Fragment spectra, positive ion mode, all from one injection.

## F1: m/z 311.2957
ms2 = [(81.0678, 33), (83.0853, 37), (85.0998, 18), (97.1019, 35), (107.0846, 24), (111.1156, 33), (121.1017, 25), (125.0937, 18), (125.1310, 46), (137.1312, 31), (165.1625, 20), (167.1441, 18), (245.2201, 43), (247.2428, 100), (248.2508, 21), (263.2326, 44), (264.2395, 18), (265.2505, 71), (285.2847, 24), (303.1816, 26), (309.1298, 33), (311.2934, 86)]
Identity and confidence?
The ion is C20H39O2+. This scan alone may not settle the call. Retention time: 33 s.

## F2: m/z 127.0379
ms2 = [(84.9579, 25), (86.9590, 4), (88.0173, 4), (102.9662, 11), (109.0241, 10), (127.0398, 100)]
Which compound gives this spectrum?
Tentative composition C6H7O3+. This scan alone may not settle the call. Retention time: 36 s.

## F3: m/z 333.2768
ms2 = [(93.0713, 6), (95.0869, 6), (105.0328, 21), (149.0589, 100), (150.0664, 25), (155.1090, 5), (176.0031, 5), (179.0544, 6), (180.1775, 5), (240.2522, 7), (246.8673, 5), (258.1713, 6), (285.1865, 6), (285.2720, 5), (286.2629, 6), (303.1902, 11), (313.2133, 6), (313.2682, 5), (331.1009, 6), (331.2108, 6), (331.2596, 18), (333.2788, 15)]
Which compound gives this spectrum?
The ion is C20H38NaO2+. Another ion of the same compound would help confirm this. Retention time: 36 s.

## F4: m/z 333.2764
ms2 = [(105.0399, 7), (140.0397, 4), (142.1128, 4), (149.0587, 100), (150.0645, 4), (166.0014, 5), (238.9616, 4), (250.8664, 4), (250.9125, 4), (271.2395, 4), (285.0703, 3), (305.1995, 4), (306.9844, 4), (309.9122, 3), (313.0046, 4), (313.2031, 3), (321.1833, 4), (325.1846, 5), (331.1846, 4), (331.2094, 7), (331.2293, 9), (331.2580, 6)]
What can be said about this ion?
Tentative composition C20H38NaO2+. Retention time: 38 s.

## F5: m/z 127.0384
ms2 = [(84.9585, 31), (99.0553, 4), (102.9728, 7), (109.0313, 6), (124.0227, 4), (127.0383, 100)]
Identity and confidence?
Tentative composition C6H7O3+. This scan alone may not settle the call. Retention time: 43 s.

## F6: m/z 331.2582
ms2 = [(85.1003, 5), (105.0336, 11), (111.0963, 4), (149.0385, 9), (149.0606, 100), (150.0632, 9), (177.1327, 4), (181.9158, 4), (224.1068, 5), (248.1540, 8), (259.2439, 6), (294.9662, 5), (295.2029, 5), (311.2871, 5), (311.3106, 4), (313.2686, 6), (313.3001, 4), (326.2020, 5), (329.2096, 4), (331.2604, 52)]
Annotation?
By mass alone: 85.1003 C6H13+. Candidate ion formulas, none certain: C17H35N2O4+ (41% of fragment height). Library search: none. Retention time: 44 s.

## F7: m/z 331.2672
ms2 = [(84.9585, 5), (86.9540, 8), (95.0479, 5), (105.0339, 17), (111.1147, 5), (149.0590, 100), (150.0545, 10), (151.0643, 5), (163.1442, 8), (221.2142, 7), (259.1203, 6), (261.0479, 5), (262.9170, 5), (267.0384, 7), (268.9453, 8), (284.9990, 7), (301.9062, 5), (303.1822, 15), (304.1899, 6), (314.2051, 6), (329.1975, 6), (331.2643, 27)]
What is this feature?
Candidate ion formulas, none certain: C19H39O2S+ (27% of fragment height). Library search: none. Retention time: 47 s.

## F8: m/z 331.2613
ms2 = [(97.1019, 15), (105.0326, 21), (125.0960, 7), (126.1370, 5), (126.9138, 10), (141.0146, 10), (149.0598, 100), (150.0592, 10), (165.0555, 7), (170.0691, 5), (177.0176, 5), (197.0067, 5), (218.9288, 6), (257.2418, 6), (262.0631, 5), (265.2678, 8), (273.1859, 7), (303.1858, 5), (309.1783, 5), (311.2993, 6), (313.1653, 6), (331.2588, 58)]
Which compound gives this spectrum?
By mass alone: 97.1019 C7H13+. Candidate ion formulas, none certain: C22H35O2+ (38% of fragment height); C17H35N2O4+ (42% of fragment height). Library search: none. Retention time: 63 s.

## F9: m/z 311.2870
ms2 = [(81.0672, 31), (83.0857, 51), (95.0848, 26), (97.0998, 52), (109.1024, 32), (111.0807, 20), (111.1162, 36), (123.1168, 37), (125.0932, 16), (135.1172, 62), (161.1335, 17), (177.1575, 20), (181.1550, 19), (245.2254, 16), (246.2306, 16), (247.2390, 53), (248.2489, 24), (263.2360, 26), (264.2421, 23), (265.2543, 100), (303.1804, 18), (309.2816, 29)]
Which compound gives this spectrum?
By mass alone: 111.1162 C8H15+, 109.1024 C8H13+, 83.0857 C6H11+. Formula: undetermined. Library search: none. Retention time: 74 s.

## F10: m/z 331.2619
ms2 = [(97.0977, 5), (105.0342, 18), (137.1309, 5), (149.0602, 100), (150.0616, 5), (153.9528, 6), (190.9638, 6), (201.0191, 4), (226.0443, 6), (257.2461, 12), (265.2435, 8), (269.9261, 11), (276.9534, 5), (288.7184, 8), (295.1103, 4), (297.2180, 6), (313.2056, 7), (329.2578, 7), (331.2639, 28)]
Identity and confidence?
Candidate ion formulas, none certain: C22H35O2+ (32% of fragment height). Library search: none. Retention time: 78 s.

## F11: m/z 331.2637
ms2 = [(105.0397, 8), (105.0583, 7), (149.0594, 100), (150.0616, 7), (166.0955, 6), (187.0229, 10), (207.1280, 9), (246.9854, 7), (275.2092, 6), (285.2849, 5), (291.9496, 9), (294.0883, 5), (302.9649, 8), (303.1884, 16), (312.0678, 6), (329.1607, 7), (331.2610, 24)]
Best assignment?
Tentative composition C22H35O2+. Estimated probability 0.81. Retention time: 131 s.
Assigned peaks: 331.2610 = precursor; 149.0594 = C9H9O2+

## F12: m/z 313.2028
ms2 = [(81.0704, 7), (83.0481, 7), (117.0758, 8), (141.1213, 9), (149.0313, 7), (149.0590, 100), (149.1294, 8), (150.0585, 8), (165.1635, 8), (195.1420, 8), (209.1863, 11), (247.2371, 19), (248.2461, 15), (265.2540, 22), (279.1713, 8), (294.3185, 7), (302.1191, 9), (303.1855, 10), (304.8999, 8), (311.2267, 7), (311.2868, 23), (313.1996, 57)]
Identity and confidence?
Tentative composition C17H29O5+. This scan alone may not settle the call. Estimated probability 0.85. Retention time: 241 s.
Ranked candidates for C17H28O5 [M+H]+: Arteether, CCOC1OC2OC3(C)CCC4C(C)CCC(C1C)C24OO3: 0.18; 7-O-methylkoninginin D, CCCCCCC(O)C1CC(OC)C2=C(O1)C(O)CCC2=O: 0.03; something else: 0.79
Assigned peaks: 313.1996 = precursor; 165.1635 = C12H21+; 149.0590 = C9H9O2+; 83.0481 = C5H7O+; 81.0704 = C6H9+

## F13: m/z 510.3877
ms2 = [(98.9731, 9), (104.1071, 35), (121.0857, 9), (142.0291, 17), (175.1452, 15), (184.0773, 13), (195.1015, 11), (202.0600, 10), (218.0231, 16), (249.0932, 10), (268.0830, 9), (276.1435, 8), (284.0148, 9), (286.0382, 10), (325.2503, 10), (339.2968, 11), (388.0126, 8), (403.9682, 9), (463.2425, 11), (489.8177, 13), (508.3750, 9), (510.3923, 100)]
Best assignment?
By mass alone: 121.0857 C5H13O3+, 104.1071 C5H14NO+. Commonly read as 104.1071 (choline), though other structures fit. Formula: undetermined. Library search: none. Retention time: 272 s.

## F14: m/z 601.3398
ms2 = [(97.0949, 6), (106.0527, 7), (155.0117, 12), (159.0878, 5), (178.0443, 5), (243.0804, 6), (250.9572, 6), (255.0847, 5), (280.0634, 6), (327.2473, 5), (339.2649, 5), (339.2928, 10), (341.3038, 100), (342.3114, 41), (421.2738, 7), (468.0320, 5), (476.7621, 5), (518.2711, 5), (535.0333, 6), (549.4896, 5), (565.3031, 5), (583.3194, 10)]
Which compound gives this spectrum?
A weak lead: LPI 18:0, C27H53O12P, [M+H]+. This scan alone may not settle the call. Estimated probability 0.57. Retention time: 272 s.
Assigned peaks: 421.2738 = C21H42O6P+; 341.3038 = C21H41O3+; 339.2649 = C17H40O4P+; 255.0847 = C12H15O6+; 250.9572 = C6H4O9P+; 243.0804 = C18H11O+

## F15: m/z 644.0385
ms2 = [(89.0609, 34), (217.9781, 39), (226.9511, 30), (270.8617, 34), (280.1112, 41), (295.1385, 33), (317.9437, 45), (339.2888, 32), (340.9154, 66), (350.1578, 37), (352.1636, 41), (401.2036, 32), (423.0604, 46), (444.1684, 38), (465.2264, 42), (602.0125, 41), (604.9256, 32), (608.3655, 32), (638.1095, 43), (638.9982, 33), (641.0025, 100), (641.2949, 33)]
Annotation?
By mass alone: 89.0609 C4H9O2+. Commonly read as 89.0609 (polyethylene glycol unit), though other structures fit. Formula: undetermined. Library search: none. Retention time: 274 s.

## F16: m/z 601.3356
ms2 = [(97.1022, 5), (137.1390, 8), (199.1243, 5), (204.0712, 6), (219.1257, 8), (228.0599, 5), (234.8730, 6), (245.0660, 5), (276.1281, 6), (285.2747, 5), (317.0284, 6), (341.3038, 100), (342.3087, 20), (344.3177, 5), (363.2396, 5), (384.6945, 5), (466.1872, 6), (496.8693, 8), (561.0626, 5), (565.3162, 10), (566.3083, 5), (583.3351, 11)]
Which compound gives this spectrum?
A weak lead: LPI 18:0, C27H53O12P, [M+H]+. Estimated probability 0.64. Retention time: 275 s.
Assigned peaks: 565.3162 = C27H50O10P+ (2 H2O lost); 363.2396 = C18H35O7+; 341.3038 = C21H41O3+; 245.0660 = C10H13O7+; 97.1022 = C7H13+

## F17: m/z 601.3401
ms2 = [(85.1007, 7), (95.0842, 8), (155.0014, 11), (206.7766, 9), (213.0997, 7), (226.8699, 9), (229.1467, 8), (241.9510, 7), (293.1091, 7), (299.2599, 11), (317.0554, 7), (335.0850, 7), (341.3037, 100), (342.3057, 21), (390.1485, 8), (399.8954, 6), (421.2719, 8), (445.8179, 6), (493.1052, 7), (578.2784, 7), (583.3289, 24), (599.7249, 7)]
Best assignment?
A weak lead: LPI 18:0, C27H53O12P, [M+H]+. This scan alone may not settle the call. Estimated probability 0.59. Retention time: 276 s.
Assigned peaks: 583.3289 = C27H52O11P+ (H2O lost); 421.2719 = C21H42O6P+; 341.3037 = C21H41O3+; 299.2599 = C18H35O3+; 85.1007 = C6H13+

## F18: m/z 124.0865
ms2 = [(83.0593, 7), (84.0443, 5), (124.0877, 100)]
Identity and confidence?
The ion is C6H10N3+. This scan alone may not settle the call. Estimated probability 0.94. Retention time: 281 s.
Assigned peaks: 124.0877 = precursor; 83.0593 = C4H7N2+ (C2H3N lost)

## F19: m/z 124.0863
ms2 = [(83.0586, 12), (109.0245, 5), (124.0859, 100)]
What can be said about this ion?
The ion is C6H10N3+. This scan alone may not settle the call. Retention time: 284 s.

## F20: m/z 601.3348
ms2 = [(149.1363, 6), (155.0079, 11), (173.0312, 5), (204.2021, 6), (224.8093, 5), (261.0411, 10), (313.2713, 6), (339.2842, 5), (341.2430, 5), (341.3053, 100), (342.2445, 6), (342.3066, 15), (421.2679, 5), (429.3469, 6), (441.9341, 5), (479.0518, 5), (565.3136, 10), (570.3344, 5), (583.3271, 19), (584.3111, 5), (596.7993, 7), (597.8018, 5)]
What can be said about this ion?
Probably LPI 18:0, C27H53O12P, as [M+H]+. Estimated probability 0.75. Retention time: 285 s.
Assigned peaks: 583.3271 = C27H52O11P+ (H2O lost); 565.3136 = C27H50O10P+ (2 H2O lost); 341.3053 = C21H41O3+; 341.2430 = C16H38O5P+; 261.0411 = C13H9O6+

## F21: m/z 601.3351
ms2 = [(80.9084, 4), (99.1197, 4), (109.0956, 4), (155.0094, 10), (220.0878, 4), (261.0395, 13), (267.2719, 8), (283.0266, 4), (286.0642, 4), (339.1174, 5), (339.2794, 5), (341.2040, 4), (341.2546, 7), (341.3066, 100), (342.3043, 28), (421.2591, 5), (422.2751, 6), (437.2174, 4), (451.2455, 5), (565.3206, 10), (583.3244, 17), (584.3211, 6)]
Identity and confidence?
A weak lead: LPI 18:0, C27H53O12P, [M+H]+. Estimated probability 0.52. Retention time: 286 s.
Assigned peaks: 583.3244 = C27H52O11P+ (H2O lost); 451.2455 = C21H40O8P+; 421.2591 = C24H37O6+; 341.3066 = C21H41O3+; 261.0395 = C13H9O6+; 155.0094 = C3H8O5P+

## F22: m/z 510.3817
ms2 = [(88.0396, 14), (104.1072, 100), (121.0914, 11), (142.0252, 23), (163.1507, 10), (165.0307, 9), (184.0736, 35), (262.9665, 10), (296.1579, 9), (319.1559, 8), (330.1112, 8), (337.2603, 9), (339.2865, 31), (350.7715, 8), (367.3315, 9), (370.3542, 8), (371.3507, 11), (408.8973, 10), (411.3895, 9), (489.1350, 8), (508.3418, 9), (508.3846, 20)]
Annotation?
By mass alone: 104.1072 C5H14NO+, 88.0396 C3H6NO2+. Commonly read as 104.1072 (choline), though other structures fit. Formula: undetermined. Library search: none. Retention time: 288 s.

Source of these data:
Acquired on: impact
Sample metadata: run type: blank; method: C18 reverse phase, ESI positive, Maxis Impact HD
Data set: Malawi Legume Study
Keywords: Stool, metabolomics
